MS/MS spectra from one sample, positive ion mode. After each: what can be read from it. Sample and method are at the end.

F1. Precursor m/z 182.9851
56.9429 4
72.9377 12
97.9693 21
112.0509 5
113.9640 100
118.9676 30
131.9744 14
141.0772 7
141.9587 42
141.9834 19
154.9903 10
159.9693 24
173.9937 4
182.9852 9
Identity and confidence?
Likely iron adduct ion: FeC5H7N2O2+. RT 21.4 min.

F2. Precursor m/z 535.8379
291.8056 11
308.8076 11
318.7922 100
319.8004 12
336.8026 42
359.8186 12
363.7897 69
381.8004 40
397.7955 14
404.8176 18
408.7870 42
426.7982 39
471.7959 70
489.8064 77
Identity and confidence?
Likely inorganic or metal-containing ion. RT 21.4 min.

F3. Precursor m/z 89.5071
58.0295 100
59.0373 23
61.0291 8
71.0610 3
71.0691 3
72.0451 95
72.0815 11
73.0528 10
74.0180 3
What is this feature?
No formula scored well. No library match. RT 21.4 min.

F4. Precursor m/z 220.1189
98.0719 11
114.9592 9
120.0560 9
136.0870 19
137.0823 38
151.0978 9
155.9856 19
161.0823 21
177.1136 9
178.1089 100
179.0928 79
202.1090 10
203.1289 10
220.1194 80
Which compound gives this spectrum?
Tentative composition C10H14N5O+. RT 21.4 min.
Peak assignments: 220.1194 = C10H14N5O+ (precursor); 202.1090 = C10H12N5+ (H2O lost); 179.0928 = C8H11N4O+ (C2H3N lost); 178.1089 = C8H12N5+ (C2H2O lost); 161.0823 = C8H9N4+ (C2H5NO lost); 151.0978 = C7H11N4+ (C3H3NO lost); 137.0823 = C6H9N4+ (C4H5NO lost); 136.0870 = C7H10N3+ (C3H4N2O lost); 120.0560 = C6H6N3+; 98.0719 = C4H8N3+

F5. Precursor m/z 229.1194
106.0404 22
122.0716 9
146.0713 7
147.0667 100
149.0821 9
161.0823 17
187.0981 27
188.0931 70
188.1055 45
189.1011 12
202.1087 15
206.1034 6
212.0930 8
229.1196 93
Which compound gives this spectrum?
Tentative composition C11H13N6+. RT 21.4 min.
Peak assignments: 229.1196 = C11H13N6+ (precursor); 212.0930 = C11H10N5+ (NH3 lost); 202.1087 = C10H12N5+ (HCN lost); 189.1011 = C9H11N5+•; 188.1055 = C10H12N4+•; 188.0931 = C9H10N5+ (C2H3N lost); 187.0981 = C10H11N4+ (CH2N2 lost); 161.0823 = C8H9N4+ (C3H4N2 lost); 149.0821 = C7H9N4+ (C4H4N2 lost); 147.0667 = C7H7N4+ (C4H6N2 lost); 146.0713 = C8H8N3+ (C3H5N3 lost); 122.0716 = C6H8N3+; 106.0404 = C5H4N3+

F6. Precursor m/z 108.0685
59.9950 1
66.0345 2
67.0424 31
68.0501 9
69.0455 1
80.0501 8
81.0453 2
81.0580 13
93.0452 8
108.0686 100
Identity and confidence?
Neutral losses: HCN to 81.0580. Fragments with one fitting formula: 93.0452 C5H5N2+, 81.0453 C4H5N2+, 80.0501 C5H6N+, 68.0501 C4H6N+, 66.0345 C4H4N+. No formula scored well. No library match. RT 21.4 min.

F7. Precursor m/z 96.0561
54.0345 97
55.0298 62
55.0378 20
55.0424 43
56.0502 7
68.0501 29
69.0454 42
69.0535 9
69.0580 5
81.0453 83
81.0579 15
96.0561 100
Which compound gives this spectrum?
Tentative composition C4H6N3+. RT 21.4 min.
Peak assignments: 96.0561 = C4H6N3+ (precursor); 69.0454 = C3H5N2+ (HCN lost); 56.0502 = C3H6N+ (CN2 lost); 55.0298 = C2H3N2+ (C2H3N lost); 54.0345 = C3H4N+ (CH2N2 lost)
Structure candidates for C4H5N3 [M+H]+, most likely first: 2-aminopyrimidine, Nc1ncccn1: 0.14; none of these: 0.86

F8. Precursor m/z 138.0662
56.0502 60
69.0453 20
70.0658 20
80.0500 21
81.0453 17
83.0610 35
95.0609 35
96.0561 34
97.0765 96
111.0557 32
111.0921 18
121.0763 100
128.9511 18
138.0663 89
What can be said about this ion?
Ion formula C6H8N3O+; adduct and structure open. RT 21.4 min.
Peak assignments: 138.0663 = C6H8N3O+ (precursor); 111.0557 = C5H7N2O+ (HCN lost); 96.0561 = C4H6N3+ (C2H2O lost); 95.0609 = C5H7N2+ (HNCO lost); 83.0610 = C4H7N2+ (C2HNO lost); 81.0453 = C4H5N2+ (C2H3NO lost); 80.0500 = C5H6N+ (CH2N2O lost); 70.0658 = C4H8N+ (C2N2O lost); 69.0453 = C3H5N2+ (C3H3NO lost); 56.0502 = C3H6N+ (C3H2N2O lost)

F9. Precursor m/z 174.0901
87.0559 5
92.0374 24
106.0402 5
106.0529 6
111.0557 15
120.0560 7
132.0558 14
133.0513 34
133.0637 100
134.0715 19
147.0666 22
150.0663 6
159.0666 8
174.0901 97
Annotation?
Fragments with one fitting formula: 134.0715 C7H8N3+, 133.0513 C6H5N4+, 132.0558 C7H6N3+, 120.0560 C6H6N3+. No formula scored well. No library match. RT 21.4 min.

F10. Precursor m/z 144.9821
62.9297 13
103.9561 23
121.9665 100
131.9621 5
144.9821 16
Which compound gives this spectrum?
Likely inorganic or metal-containing ion. RT 21.4 min.

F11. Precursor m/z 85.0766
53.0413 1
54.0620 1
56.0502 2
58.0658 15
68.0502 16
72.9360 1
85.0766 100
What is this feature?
Neutral losses: NH3 to 68.0502, HCN to 58.0658. Fragments with one fitting formula: 68.0502 C4H6N+, 58.0658 C3H8N+, 56.0502 C3H6N+. No formula scored well. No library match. RT 21.5 min.

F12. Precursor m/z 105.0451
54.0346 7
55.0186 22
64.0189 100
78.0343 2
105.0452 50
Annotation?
Tentative composition C6H5N2+. Possibly formed in the source. RT 21.5 min.
Peak assignments: 105.0452 = C6H5N2+ (precursor); 64.0189 = C4H2N+ (C2H3N lost)

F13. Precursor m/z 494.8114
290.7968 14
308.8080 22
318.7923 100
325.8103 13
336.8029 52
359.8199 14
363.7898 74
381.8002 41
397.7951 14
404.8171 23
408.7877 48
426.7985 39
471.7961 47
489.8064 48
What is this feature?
Likely inorganic or metal-containing ion. RT 21.5 min.

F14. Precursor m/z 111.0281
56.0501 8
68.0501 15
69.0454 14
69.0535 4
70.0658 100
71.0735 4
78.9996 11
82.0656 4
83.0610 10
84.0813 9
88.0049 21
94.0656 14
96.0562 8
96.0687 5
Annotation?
Fragments with one fitting formula: 56.0501 C3H6N+. No formula scored well. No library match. RT 21.5 min.

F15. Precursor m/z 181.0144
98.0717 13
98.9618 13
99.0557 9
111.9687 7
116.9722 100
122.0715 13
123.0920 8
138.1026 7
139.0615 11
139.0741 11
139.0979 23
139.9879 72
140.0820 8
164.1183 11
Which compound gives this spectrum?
Likely inorganic or metal-containing ion. A better scan would help confirm this. RT 21.5 min.

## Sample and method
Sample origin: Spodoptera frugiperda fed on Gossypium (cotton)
Acquired on: Q Exactive
Preparation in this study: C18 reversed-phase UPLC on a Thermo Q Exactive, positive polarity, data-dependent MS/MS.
Material: larval midgut content
Method: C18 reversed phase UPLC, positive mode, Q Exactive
Dataset: Massive Cotton pos gutcontent faeces
